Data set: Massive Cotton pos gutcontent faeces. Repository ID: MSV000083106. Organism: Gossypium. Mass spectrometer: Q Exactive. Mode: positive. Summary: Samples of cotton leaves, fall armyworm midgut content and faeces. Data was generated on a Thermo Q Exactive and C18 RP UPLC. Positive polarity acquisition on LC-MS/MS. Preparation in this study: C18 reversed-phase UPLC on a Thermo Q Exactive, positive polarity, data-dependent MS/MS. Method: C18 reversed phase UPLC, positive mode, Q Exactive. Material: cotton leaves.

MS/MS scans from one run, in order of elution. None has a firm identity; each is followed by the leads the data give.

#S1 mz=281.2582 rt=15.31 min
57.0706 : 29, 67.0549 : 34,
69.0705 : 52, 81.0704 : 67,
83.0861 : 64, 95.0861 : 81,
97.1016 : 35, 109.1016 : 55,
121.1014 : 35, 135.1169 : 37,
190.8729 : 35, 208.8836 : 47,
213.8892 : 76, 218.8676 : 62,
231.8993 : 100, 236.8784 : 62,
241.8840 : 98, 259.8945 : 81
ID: Fragments with one fitting formula: 135.1169 C10H15+, 121.1014 C9H13+, 109.1016 C8H13+, 97.1016 C7H13+, 95.0861 C7H11+, 83.0861 C6H11+, 81.0704 C6H9+, 69.0705 C5H9+.

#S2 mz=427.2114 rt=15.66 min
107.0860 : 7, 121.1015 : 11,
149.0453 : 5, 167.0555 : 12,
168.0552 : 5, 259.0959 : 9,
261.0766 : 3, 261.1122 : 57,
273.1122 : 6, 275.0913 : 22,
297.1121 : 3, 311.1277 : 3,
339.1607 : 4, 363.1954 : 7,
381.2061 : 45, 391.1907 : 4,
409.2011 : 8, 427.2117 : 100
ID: Peaks explained: 409.2011 C25H29O5+, 381.2061 C24H29O4+, 261.1122 C15H17O4+, 167.0555 C5H11O6+, 121.1015 C9H13+, 107.0860 C8H11+. Likely formula C25H30O6 ([M+H]+, ion C25H31O6+).

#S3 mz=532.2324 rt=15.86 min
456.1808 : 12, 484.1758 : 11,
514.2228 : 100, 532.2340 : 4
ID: Precursor loses H2O to 514.2228. Ranked ion formulas (unconfirmed): C24H39NO10P+ (score 0.50, explains 84%); C26H39KNO8+ (score 0.26, explains 88%); C29H35NNaO7+ (score 0.23, explains 84%).

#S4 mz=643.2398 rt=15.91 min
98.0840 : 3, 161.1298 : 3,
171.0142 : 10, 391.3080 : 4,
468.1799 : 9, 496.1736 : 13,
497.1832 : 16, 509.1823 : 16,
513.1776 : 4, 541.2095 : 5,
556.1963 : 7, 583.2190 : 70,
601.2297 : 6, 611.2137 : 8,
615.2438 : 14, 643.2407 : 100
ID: Precursor loses C6H10O4 to 497.1832. Ranked ion formulas (unconfirmed): C33H39O13+ (score 0.36, explains 89%); C34H35N4O9+ (score 0.08, explains 84%).

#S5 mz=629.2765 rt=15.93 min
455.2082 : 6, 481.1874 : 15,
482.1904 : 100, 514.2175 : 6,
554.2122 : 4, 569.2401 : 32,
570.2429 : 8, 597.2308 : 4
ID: Ranked ion formulas (unconfirmed): C33H40F3N4O3S+ (score 0.10, explains 95%).

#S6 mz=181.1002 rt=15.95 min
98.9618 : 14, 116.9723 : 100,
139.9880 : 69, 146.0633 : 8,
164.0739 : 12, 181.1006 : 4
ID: Precursor loses NH3 to 164.0739. Best ion formula, uncertain: C6H17N2O2S+. The call may need more than this one scan. Some main peaks are unassigned, so the spectrum may be mixed.

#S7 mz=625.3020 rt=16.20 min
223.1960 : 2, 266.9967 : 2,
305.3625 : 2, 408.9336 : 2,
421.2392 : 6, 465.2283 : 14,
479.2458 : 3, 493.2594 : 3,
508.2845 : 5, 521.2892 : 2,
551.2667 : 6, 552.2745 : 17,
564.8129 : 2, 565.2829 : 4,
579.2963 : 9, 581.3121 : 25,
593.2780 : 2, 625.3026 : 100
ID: Precursor loses C2H4O2 to 565.2829, C6H10O4 to 479.2458. Fragment formulas: 551.2667 C33H35N4O4+, 465.2283 C28H33O6+. Likely formula C36H40N4O6 ([M+H]+, ion C36H41N4O6+). Likely class: Tetrapyrroles and derivatives.
Candidates for C36H40N4O6 [M+H]+, with the chance of each: C=Cc1c(C)c2cc3nc(c(CC(=O)OC)c4nc(cc5[nH]c(cc1[nH]2)c(C)c5CC)C(C)=C4C(=O)O)C(CCC(=O)OC)C3C: 22%; other: 78%

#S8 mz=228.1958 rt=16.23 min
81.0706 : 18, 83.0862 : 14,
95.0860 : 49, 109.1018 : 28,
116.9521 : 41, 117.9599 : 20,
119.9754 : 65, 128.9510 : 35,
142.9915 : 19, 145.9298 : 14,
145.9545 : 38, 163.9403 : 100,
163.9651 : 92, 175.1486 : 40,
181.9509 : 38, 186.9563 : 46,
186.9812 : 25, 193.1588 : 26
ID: Precursor loses H2O + NH3 to 193.1588. Composition C13H26NO2+; not identified further. A better scan would help confirm this. Some main peaks are unassigned, so the spectrum may be mixed.

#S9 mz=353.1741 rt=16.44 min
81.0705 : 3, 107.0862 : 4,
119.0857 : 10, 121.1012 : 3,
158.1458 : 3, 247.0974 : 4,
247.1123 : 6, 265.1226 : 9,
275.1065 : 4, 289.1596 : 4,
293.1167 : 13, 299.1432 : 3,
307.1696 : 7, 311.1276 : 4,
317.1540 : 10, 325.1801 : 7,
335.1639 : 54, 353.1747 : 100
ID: Precursor loses H2O to 335.1639, CO to 325.1801, 2 H2O to 317.1540, CH2O2 to 307.1696. Main product ions: 325.1801 C21H25O3+, 317.1540 C22H21O2+, 307.1696 C21H23O2+, 265.1226 C18H17O2+, 247.1123 C18H15O+, 119.0857 C9H11+. Composition C22H25O4+; not identified further.

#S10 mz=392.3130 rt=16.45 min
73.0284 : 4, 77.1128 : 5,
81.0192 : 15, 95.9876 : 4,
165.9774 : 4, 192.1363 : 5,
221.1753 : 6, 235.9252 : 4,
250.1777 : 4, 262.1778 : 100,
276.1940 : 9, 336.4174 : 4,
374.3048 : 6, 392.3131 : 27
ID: Ranked ion formulas (unconfirmed): C19H42N3O5+ (score 0.20, explains 62%).

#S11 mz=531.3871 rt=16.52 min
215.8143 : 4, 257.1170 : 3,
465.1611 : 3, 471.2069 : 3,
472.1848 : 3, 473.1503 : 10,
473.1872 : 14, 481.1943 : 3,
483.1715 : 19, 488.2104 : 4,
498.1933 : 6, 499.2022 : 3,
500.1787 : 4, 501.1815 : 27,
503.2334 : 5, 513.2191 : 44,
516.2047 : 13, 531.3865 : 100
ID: Composition C27H56NaO8+; not identified further. This ion alone may not settle the call.

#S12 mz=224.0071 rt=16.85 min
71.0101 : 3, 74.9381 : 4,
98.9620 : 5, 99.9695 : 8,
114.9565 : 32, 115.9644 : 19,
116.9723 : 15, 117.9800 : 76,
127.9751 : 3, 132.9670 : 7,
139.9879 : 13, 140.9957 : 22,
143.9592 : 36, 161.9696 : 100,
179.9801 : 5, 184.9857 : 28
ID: Likely inorganic or metal-containing ion.

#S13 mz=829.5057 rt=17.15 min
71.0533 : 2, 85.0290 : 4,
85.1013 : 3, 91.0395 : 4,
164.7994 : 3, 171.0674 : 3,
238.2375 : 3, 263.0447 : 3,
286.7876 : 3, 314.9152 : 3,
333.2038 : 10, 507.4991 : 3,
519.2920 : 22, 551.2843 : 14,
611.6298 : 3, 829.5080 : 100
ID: Fragments with one fitting formula: 171.0674 C9H7N4+, 91.0395 C3H7O3+, 85.1013 C6H13+, 85.0290 C4H5O2+.

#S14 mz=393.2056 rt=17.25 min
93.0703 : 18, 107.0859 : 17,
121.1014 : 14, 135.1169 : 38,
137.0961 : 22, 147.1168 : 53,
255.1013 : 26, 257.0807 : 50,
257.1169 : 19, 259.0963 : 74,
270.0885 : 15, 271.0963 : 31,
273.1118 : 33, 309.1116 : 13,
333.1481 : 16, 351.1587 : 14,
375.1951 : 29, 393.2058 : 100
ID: Fragment formulas: 147.1168 C11H15+, 137.0961 C9H13O+, 135.1169 C10H15+. Composition C25H29O4+; not identified further.

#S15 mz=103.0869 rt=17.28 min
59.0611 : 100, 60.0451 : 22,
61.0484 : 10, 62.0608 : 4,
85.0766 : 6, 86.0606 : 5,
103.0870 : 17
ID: Likely formula C4H10N2O ([M+H]+, ion C4H11N2O+).
Candidates for C4H10N2O [M+H]+, with the chance of each: 2,5-dimethyl-1,3,4-oxadiazolidine, CC1NNC(C)O1: 9%; 3,5-dimethyl-1,2,4-oxadiazolidine, CC1NOC(C)N1: 3%; other: 88%

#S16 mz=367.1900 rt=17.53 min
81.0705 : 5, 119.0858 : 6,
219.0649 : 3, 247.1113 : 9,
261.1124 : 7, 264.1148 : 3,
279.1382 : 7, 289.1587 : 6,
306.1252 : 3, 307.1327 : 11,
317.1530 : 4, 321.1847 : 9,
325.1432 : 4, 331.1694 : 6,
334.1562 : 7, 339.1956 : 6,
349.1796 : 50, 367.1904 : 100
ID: Precursor loses CO to 339.1956, 2 H2O to 331.1694, CH2O2 to 321.1847. Main product ions: 279.1382 C19H19O2+, 261.1124 C15H17O4+. Composition C23H27O4+; not identified further.

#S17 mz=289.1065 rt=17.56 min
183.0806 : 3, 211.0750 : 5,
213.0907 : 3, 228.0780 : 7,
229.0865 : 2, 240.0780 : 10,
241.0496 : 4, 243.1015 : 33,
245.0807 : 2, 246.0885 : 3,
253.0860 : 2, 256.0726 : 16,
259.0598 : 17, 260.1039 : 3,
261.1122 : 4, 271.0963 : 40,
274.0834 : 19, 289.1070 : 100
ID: Precursor loses H2O to 271.0963, CH2O2 to 243.1015. Fragments: 243.1015 C15H15O3+, 241.0496 C14H9O4+. Likely formula C16H16O5 ([M+H]+, ion C16H17O5+).

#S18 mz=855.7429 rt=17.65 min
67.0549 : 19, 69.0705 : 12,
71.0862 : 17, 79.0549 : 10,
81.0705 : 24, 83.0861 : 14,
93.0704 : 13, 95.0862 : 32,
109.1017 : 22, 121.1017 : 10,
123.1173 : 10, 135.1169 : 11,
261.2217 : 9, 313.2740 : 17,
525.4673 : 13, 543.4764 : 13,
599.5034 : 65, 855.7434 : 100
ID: Main product ions: 109.1017 C8H13+, 95.0862 C7H11+, 81.0705 C6H9+. Composition C55H99O6+; not identified further. Likely class: Glycerolipids.

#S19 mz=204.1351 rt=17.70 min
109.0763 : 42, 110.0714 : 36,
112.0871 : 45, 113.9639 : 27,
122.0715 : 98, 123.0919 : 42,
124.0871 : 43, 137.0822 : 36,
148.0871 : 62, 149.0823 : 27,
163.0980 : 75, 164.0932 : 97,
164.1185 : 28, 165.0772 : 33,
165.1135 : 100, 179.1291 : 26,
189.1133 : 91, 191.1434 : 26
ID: Fragments with one fitting formula: 112.0871 C5H10N3+.

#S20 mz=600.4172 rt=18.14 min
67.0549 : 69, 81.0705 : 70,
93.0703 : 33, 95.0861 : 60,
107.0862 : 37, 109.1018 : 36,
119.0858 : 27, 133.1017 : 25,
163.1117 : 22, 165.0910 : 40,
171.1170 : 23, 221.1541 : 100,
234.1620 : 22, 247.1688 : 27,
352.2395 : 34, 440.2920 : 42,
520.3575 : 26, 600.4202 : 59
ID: Fragments with one fitting formula: 133.1017 C10H13+, 119.0858 C9H11+, 109.1018 C8H13+, 107.0862 C8H11+, 95.0861 C7H11+, 93.0703 C7H9+, 81.0705 C6H9+, 67.0549 C5H7+.

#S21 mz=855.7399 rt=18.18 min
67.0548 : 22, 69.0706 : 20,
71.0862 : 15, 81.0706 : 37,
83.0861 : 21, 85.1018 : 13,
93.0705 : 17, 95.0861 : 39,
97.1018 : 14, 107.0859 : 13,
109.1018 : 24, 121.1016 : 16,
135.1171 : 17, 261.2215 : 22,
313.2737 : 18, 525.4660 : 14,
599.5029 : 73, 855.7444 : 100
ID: Fragments with one fitting formula: 135.1171 C10H15+, 109.1018 C8H13+, 95.0861 C7H11+, 93.0705 C7H9+, 83.0861 C6H11+, 81.0706 C6H9+, 69.0706 C5H9+, 67.0548 C5H7+.

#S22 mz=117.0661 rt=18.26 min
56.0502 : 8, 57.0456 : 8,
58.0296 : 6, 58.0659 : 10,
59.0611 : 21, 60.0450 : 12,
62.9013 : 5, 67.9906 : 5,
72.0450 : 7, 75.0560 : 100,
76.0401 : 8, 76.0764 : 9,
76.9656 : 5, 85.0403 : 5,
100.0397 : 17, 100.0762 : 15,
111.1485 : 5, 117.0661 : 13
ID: Precursor loses NH3 to 100.0397, C2H2O to 75.0560. Fragments: 100.0397 C4H6NO2+, 75.0560 C2H7N2O+, 60.0450 C2H6NO+, 59.0611 C2H7N2+. Likely formula C4H8N2O2 ([M+H]+, ion C4H9N2O2+). Likely class: Carboxylic acids and derivatives.
Candidates for C4H8N2O2 [M+H]+, with the chance of each: N-acetyl-2-aminoacetamide, CC(=O)NC(=O)CN: 11%; N-Acetylglycinamide, CC(=O)NCC(N)=O: 9%; other: 80%

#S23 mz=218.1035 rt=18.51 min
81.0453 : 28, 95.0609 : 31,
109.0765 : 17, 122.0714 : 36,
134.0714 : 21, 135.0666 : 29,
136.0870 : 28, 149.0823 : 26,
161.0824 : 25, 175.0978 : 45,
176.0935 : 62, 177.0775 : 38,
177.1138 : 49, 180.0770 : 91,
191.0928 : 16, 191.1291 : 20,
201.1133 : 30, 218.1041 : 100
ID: Precursor loses HCN to 191.0928, C2H2O to 176.0935, HNCO to 175.0978. Composition C10H12N5O+; not identified further. This ion alone may not settle the call.

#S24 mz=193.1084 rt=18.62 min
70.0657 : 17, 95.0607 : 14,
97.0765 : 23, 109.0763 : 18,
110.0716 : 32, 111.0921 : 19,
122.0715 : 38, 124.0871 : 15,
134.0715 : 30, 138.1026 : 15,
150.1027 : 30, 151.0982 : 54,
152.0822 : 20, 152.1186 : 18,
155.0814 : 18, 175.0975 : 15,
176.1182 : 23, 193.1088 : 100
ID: Precursor loses H2O to 175.0975, C2H2O to 151.0982, HNCO to 150.1027. Best ion formula, uncertain: C9H13N4O+. A better scan would help confirm this.

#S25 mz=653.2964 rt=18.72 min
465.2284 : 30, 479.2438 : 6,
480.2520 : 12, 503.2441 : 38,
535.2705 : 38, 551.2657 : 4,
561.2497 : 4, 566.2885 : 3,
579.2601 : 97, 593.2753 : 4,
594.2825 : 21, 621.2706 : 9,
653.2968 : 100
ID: Assigned ions: 503.2441 C31H35O6+, 465.2284 C28H33O6+. Likely formula C37H40N4O7 ([M+H]+, ion C37H41N4O7+).
